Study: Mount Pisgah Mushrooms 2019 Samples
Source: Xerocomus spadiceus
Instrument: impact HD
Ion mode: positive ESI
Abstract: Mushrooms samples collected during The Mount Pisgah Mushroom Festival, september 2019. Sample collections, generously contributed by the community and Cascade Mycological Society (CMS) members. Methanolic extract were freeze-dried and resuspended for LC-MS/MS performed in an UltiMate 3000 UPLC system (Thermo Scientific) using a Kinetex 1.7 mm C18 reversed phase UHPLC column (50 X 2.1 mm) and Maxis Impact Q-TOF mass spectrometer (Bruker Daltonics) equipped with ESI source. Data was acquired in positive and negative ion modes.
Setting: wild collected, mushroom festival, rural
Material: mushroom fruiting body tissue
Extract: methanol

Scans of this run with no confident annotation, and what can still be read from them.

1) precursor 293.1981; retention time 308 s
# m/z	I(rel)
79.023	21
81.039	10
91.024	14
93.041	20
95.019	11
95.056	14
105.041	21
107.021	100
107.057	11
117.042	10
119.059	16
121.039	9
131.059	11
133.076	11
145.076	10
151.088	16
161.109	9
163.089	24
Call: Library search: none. Formula: undetermined. Small ions: 145.076 C9H9N2+, 133.076 C8H9N2+.

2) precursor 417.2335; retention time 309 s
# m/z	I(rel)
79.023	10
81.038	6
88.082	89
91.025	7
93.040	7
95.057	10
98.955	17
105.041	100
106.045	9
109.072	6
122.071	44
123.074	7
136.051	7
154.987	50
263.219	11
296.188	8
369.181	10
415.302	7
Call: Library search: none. Formula: undetermined. Small ions: 122.071 C6H8N3+.

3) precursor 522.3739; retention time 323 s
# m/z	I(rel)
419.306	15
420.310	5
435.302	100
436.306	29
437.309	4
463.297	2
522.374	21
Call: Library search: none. Tentative formulas, best first: C29H52N3O3S+ 0.18.

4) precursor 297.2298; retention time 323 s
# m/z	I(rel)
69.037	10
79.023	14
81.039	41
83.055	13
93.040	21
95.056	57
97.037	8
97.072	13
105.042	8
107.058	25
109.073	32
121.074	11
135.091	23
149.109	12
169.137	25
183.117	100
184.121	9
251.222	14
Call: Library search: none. Formula: undetermined. Small ions: 135.091 C8H11N2+.

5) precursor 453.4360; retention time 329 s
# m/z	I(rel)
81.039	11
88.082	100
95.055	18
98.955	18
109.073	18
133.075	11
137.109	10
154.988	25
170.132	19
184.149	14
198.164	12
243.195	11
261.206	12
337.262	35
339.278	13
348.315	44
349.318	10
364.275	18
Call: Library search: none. Formula: undetermined. Small ions: 133.075 C8H9N2+.

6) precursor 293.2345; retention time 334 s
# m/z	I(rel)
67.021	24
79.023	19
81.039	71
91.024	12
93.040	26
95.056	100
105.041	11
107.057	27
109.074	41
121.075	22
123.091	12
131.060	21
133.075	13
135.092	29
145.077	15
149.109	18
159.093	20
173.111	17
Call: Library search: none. Formula: undetermined. Small ions: 135.092 C8H11N2+, 133.075 C8H9N2+, 123.091 C7H11N2+.

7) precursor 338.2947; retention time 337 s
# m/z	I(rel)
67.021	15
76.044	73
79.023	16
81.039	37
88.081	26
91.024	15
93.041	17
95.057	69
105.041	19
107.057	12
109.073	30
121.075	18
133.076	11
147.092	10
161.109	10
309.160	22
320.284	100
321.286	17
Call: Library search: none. Formula: undetermined. Losses from the precursor: H2O to 320.284. Small ions: 133.076 C8H9N2+.

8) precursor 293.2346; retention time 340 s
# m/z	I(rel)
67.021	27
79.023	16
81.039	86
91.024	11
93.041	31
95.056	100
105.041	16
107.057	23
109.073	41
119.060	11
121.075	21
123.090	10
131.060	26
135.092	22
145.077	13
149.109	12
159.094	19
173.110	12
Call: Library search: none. Formula: undetermined. Small ions: 135.092 C8H11N2+, 119.060 C7H7N2+.
